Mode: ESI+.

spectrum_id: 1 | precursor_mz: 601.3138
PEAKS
601.3143 1.00 "precursor"
315.0982 0.38
545.2526 0.16 "C24H43NaO10P+ (loss of C4H8)"
527.2409 0.16 "C24H41NaO9P+ (loss of C4H10O)"
259.0353 0.16
179.0688 0.12
499.2473 0.12
471.1778 0.10 "C20H33NaO9P+"
316.1024 0.06
501.2627 0.05
528.2435 0.05
546.2546 0.05
443.1819 0.04 "C19H33NaO8P+"
500.2503 0.04
177.0298 0.03
472.1830 0.02
197.0790 0.02
445.1948 0.02
Call: C28H51NaO10P+; most likely C28H51O10P as [M+Na]+. No structure assigned. A better scan would help confirm this. Estimated probability 0.78. RT 8.2 min.

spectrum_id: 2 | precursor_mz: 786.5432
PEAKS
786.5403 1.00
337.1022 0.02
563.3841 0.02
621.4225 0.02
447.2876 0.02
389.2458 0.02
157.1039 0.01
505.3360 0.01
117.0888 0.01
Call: Ion formula probably C44H78NNaO7P+. This ion alone may not settle the call. Estimated probability 0.69. RT 9.5 min.

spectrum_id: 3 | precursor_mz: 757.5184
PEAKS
757.5206 1.00 "precursor"
389.2490 0.02
447.2941 0.01
679.4633 0.01
754.4891 0.01
621.4282 0.01
505.3391 0.01
337.1154 0.01
233.1741 0.01
175.1320 0.01 "C9H19O3+"
755.4684 0.01
313.2028 0.01
331.2122 0.01
215.1425 0.01
157.1000 0.01
117.0924 0.01 "C6H13O2+"
669.9370 0.01
680.4702 0.01
Call: Ion formula probably C42H75N2NaO6P+. This ion alone may not settle the call. Estimated probability 0.70. RT 9.4 min.

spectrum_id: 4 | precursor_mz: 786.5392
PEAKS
786.5410 1.00 "precursor"
563.3788 0.02
447.2915 0.02
389.2519 0.02
621.4211 0.02
679.4697 0.01
117.0922 0.01 "C6H13O2+"
505.3354 0.01
186.1218 0.01
175.1335 0.01 "C9H19O3+"
215.1458 0.01 "C15H19O+"
429.2933 0.01
506.3432 0.01
313.1962 0.01
115.0762 0.01 "C6H11O2+"
Call: Ion formula probably C44H78NNaO7P+. This ion alone may not settle the call. Estimated probability 0.74. RT 9.5 min.

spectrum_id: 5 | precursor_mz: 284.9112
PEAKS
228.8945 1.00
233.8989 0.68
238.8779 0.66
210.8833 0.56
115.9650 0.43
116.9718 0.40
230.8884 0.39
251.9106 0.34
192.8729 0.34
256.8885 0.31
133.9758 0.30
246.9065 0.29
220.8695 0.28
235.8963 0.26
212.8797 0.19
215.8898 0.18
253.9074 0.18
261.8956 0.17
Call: Reads as inorganic or metal-containing ion. Estimated probability 0.80. RT 10.7 min.

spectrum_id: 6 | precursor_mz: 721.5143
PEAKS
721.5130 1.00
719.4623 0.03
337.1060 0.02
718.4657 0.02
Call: Ion formula probably C36H74NaO12+. This ion alone may not settle the call. RT 7.9 min.

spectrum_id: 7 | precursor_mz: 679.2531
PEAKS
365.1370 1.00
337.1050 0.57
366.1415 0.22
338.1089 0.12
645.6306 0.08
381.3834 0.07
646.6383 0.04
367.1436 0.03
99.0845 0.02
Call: Tentative formulas, best first: C40H39O10+ (66% of fragment height). RT 9.2 min.

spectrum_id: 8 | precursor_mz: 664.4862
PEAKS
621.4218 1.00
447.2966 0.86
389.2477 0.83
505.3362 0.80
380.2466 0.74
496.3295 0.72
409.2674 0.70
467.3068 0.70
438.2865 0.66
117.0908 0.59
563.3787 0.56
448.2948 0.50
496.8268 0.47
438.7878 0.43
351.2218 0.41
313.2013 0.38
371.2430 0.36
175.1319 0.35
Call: Ion formula probably C35H71NO8P+. This ion alone may not settle the call. Some main peaks are unassigned, so the spectrum may be mixed. RT 11.2 min.

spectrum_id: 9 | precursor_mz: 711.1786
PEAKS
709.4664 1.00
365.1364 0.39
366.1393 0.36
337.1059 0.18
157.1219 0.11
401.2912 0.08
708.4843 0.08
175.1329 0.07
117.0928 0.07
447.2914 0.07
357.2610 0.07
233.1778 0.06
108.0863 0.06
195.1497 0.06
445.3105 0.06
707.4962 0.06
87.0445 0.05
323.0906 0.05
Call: Fragments with one fitting formula: 117.0928 C6H13O2+, 87.0445 C4H7O2+. RT 9.1 min.

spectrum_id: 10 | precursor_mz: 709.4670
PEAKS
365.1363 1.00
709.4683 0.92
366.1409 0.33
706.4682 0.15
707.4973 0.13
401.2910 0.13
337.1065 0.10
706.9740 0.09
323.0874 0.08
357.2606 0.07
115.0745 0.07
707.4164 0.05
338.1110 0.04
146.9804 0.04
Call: Tentative formulas, best first: C43H65O8+ (69% of fragment height). RT 8.9 min.

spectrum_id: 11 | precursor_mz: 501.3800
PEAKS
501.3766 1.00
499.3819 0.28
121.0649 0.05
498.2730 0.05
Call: Ion formula probably C26H54NaO7+. This ion alone may not settle the call. RT 8.2 min.

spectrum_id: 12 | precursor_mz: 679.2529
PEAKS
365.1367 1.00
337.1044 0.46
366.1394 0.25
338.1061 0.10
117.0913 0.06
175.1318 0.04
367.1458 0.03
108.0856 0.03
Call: Tentative formulas, best first: C40H39O10+ (92% of fragment height). RT 8.9 min.

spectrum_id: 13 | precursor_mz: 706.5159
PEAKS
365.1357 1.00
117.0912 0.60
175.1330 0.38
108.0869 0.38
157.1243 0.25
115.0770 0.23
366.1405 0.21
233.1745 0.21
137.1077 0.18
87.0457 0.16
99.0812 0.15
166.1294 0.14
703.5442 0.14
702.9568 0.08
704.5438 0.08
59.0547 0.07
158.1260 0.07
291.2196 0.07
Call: Ion formula probably C41H73NO6P+. This ion alone may not settle the call. RT 9.2 min.

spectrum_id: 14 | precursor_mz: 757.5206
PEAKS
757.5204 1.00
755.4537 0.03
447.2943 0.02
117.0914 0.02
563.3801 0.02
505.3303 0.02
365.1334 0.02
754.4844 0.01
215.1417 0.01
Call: Ion formula probably C42H75N2NaO6P+. This ion alone may not settle the call. RT 9.3 min.

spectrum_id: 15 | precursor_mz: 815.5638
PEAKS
815.5620 1.00 "precursor"
337.1063 0.03
117.0920 0.03 "C6H13O2+"
447.2898 0.02
505.3244 0.02
389.2512 0.02
737.5039 0.02
795.5488 0.02
563.3712 0.02
233.1742 0.02 "C12H25O4+"
115.0764 0.01 "C6H11O2+"
186.1279 0.01
679.4653 0.01
157.1065 0.01
338.1095 0.01
Call: Ion formula probably C46H81NaO8P+. This ion alone may not settle the call. Estimated probability 0.57. RT 9.7 min.

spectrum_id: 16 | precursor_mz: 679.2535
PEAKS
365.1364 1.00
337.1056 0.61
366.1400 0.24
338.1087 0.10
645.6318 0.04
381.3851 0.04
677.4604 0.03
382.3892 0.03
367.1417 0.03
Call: Tentative formulas, best first: C40H39O10+ (79% of fragment height). RT 9.2 min.

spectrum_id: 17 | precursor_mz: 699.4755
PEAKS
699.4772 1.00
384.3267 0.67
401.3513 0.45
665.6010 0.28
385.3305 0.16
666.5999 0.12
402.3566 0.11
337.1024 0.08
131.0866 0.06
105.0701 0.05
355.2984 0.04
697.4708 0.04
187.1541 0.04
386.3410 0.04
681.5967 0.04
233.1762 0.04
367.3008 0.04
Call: A weak lead: PC 30:4, C38H68NO8P, [M+H]+. The selected precursor is its M+1 isotope peak. Estimated probability 0.56. RT 9.1 min.

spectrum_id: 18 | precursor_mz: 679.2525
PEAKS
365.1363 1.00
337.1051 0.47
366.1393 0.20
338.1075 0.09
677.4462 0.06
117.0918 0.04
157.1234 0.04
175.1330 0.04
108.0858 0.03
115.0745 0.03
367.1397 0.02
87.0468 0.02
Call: Tentative formulas, best first: C40H39O10+ (82% of fragment height). RT 9.1 min.

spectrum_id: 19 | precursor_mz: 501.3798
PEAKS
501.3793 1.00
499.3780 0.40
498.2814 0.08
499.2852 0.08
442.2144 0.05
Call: Ion formula probably C26H54NaO7+. This ion alone may not settle the call. RT 8.1 min.

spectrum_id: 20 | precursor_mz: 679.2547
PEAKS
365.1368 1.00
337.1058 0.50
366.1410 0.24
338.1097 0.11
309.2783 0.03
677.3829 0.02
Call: Tentative formulas, best first: C40H39O10+ (85% of fragment height). RT 8.5 min.

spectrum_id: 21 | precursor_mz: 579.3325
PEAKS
262.9958 1.00
180.9901 0.46 "C4H6O6P+"
235.0011 0.37
244.9851 0.21 "C8H6O7P+"
319.0579 0.12
237.0530 0.10
199.0008 0.09
263.9997 0.09
219.0066 0.08
449.1944 0.08 "C20H34O9P+"
393.1312 0.07 "C16H26O9P+"
162.9799 0.06 "C4H4O5P+"
216.9905 0.06 "C7H6O6P+"
152.9964 0.06 "C3H6O5P+"
375.1212 0.05
291.0642 0.05
275.0666 0.04
337.0728 0.04
Call: C28H52O10P+; most likely C28H51O10P as [M+H]+. No structure assigned. A better scan would help confirm this. Estimated probability 0.73. RT 8.2 min.
Ranked candidates for C28H51O10P [M+H]+: CCCCOC(=O)CC(C(=O)OCCCC)P(=O)(OCCCC)C(CC(=O)OCCCC)C(=O)OCCCC (in silico) (0.13) | not listed (0.87)

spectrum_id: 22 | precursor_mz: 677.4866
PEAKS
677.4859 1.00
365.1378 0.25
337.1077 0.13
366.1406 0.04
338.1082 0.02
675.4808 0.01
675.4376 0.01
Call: Ion formula probably C34H70NaO11+. This ion alone may not settle the call. RT 7.7 min.

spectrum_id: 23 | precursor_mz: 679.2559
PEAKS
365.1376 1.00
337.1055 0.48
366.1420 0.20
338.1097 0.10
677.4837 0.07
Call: Tentative formulas, best first: C33H43O15+ (92% of fragment height). RT 8.1 min.

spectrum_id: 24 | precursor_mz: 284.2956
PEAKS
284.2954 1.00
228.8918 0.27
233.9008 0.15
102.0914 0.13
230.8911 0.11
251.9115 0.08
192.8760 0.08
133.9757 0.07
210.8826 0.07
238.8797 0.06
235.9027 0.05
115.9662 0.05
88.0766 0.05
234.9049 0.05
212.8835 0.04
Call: Reads as inorganic or metal-containing ion. Estimated probability 0.80. RT 8.5 min.

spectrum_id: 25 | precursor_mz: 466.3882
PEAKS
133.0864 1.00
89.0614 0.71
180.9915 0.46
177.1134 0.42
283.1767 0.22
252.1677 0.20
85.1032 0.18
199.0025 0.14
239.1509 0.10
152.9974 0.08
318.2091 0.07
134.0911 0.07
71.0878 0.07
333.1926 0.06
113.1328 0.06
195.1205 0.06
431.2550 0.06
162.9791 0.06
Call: Fragments with one fitting formula: 113.1328 C8H17+, 89.0614 C4H9O2+, 85.1032 C6H13+. RT 7.5 min.

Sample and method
Species: Homo sapiens
Mass spectrometer: maXis
Preparation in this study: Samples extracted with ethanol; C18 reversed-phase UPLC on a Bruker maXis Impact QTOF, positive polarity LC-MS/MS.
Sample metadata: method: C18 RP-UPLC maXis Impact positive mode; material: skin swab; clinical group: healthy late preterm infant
